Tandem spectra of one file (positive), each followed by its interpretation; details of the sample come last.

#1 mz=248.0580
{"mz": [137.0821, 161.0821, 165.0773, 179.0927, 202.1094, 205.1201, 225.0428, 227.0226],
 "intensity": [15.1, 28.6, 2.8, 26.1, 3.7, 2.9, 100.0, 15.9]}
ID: Fragments with one fitting formula: 161.0821 C8H9N4+. Retention time: 562 s.

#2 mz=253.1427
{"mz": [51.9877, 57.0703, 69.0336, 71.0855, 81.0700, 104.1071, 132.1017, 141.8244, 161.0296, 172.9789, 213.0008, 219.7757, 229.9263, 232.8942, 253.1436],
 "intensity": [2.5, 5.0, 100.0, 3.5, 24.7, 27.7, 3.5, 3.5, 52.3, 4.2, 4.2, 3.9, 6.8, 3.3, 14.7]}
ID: Fragments with one fitting formula: 104.1071 C5H14NO+, 81.0700 C6H9+, 69.0336 C4H5O+. Often a marker: 104.1071 (choline); isomers are possible. Retention time: 900 s.

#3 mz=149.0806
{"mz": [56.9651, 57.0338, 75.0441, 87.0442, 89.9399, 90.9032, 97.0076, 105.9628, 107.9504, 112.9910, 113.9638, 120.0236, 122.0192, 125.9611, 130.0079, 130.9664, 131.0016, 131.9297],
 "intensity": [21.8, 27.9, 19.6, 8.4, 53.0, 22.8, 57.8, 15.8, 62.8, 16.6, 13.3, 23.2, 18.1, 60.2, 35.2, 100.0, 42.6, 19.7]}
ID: Tentative composition C6H13O4+. Some main peaks are unassigned, so the spectrum may be mixed. Retention time: 875 s.

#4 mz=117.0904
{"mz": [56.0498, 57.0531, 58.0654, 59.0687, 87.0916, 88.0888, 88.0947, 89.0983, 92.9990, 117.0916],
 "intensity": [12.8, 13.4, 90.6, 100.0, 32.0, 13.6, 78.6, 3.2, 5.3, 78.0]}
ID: Fragments with one fitting formula: 87.0916 C4H11N2+, 58.0654 C3H8N+, 56.0498 C3H6N+. Retention time: 388 s.

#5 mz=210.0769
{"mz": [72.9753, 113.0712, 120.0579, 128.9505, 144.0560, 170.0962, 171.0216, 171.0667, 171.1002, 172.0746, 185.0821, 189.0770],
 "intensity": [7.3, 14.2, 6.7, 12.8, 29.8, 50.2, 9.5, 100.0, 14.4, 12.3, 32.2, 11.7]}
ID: Fragments with one fitting formula: 171.0667 C9H7N4+, 144.0560 C8H6N3+. Retention time: 538 s.

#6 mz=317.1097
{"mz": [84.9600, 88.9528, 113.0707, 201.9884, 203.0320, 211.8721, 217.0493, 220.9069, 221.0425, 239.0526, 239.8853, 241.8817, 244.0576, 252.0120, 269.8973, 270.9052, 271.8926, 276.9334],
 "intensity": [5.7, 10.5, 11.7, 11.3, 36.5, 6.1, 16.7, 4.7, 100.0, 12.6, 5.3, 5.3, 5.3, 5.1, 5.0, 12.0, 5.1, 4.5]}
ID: Tentative composition C14H18N2NaO5+. Retention time: 730 s.
Peaks:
  244.0576 = C11H11NNaO4+ (C3H7NO lost)
  221.0425 = C9H10NaO5+ (C5H8N2 lost)
  217.0493 = C12H9O4+
  203.0320 = C9H8NaO4+
  113.0707 = C5H9N2O+

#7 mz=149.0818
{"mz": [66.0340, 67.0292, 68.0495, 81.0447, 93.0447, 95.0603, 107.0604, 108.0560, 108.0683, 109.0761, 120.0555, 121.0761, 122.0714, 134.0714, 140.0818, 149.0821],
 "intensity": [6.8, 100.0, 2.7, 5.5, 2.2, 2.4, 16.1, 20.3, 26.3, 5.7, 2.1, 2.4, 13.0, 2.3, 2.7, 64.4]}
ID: C7H9N4+; most likely C7H8N4 as [M+H]+. No structure assigned. Retention time: 532 s.
Peaks:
  149.0821 = C7H9N4+ (precursor)
  122.0714 = C6H8N3+ (HCN lost)
  109.0761 = C6H9N2+ (CN2 lost)
  108.0683 = C6H8N2+•
  108.0560 = C5H6N3+ (C2H3N lost)
  107.0604 = C6H7N2+ (CH2N2 lost)
  81.0447 = C4H5N2+ (C3H4N2 lost)
  67.0292 = C3H3N2+ (C4H6N2 lost)
  66.0340 = C4H4N+ (C3H5N3 lost)
Ranked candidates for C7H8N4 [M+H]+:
  (4,6-Dimethylpyrimidin-2-yl)cyanamide, Cc1cc(C)nc(NC#N)n1: 0.09
  (2,6-dimethylpyrimidin-4-yl)cyanamide, Cc1cc(NC#N)nc(C)n1: 0.09
  5,7-dimethyl-[1,2,4]triazolo[1,5-a]pyrimidine, Cc1cc(C)n2ncnc2n1: 0.06
  other: 0.76

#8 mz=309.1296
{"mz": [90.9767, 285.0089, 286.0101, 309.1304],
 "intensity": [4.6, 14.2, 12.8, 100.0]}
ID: Reads as siloxane background ion. Retention time: 560 s.

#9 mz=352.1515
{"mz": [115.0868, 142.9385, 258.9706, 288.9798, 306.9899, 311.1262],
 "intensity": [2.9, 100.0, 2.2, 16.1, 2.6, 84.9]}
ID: Formula candidates: C15H31NO2PS2+ 0.11. Retention time: 417 s.

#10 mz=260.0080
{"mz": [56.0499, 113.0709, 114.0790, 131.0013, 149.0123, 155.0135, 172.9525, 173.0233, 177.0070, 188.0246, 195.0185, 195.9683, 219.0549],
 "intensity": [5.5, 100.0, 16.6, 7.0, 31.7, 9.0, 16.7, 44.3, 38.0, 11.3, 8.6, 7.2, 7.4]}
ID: Fragments with one fitting formula: 56.0499 C3H6N+. Retention time: 382 s.

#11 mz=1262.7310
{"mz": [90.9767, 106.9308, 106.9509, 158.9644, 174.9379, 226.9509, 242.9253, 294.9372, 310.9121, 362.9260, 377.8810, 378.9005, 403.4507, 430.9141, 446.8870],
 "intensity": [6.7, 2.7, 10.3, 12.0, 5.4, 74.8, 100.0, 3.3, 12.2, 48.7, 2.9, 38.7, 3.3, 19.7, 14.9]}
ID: Likely salt cluster ion: C18O18F27Na9K+. Retention time: 713 s.

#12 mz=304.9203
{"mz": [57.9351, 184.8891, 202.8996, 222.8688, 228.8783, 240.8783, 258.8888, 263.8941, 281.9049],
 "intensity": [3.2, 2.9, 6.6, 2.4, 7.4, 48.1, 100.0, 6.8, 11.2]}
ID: Reads as inorganic or metal-containing ion. Retention time: 720 s.

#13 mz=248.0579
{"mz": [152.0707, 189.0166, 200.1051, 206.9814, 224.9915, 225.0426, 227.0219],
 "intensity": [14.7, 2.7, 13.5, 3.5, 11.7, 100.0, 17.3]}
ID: Reads as siloxane background ion. Retention time: 454 s.

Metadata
Acquired on: Q Exactive
Sample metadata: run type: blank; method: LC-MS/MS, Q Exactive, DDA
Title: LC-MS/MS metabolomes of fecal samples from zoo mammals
